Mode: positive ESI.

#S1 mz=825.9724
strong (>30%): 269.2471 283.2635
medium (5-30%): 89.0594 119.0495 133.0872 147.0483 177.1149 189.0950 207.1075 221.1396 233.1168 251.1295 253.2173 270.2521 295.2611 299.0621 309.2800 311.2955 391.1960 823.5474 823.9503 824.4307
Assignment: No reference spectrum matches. No formula scored well. Fragments with one fitting formula: 89.0594 C4H9O2+. Retention 520 s.

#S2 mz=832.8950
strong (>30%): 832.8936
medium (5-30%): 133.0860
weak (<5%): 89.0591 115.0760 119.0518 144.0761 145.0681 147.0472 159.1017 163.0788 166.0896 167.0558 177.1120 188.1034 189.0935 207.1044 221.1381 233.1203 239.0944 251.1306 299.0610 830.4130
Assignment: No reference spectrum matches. No formula scored well. Fragments with one fitting formula: 144.0761 C5H10N3O2+, 115.0760 C6H11O2+, 89.0591 C4H9O2+. Retention 511 s.

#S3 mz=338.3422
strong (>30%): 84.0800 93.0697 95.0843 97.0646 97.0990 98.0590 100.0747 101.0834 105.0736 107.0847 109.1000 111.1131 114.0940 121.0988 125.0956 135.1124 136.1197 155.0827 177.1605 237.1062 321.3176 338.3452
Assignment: The ion is C22H44NO+. Some main peaks are unassigned, so the spectrum may be mixed. Retention 501 s.

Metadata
Species: Homo sapiens
Instrument: maXis
This injection: treatment: immunosuppressant therapy after organ transplant; side: Left; material: hand skin swab; method: reverse phase C18, ESI positive, maXis Impact HD; clinical group: transplant recipients, chronic illness; extract: methanol 100%; time: clinic visit
Data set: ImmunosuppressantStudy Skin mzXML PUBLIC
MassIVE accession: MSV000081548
